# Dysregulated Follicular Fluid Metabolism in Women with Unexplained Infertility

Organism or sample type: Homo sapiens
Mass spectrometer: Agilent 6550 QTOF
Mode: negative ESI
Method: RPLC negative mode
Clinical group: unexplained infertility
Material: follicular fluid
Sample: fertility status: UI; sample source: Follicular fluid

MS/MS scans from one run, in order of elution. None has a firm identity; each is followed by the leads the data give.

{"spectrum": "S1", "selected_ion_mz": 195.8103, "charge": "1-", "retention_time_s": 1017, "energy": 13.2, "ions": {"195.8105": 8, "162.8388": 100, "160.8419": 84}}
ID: Reads as inorganic or metal-containing ion. (p = 0.80)

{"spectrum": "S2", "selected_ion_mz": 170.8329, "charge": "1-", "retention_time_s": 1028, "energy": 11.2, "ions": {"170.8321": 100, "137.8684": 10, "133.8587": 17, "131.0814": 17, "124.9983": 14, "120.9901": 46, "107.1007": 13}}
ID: Reads as inorganic or metal-containing ion. This scan alone may not settle the call. (p = 0.76)

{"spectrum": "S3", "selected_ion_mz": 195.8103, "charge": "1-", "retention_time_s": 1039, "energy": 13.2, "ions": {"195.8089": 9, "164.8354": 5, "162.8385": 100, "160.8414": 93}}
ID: Reads as inorganic or metal-containing ion. (p = 0.80)

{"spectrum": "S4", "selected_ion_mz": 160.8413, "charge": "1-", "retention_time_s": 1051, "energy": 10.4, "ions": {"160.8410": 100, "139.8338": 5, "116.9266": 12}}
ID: Reads as inorganic or metal-containing ion. This scan alone may not settle the call. (p = 0.78)

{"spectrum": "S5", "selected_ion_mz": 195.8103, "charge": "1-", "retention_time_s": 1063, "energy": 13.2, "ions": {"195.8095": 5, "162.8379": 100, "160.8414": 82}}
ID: Reads as inorganic or metal-containing ion. (p = 0.80)

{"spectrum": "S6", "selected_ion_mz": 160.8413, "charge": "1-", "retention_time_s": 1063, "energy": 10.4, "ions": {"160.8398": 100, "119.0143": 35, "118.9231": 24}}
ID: Reads as inorganic or metal-containing ion. This scan alone may not settle the call. (p = 0.75)

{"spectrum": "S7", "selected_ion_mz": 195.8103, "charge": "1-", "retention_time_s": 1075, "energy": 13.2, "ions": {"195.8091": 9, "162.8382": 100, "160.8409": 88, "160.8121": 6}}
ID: Reads as inorganic or metal-containing ion. (p = 0.80)

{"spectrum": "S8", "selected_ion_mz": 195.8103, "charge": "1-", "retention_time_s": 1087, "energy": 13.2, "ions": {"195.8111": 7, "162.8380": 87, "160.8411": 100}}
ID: Reads as inorganic or metal-containing ion. (p = 0.80)
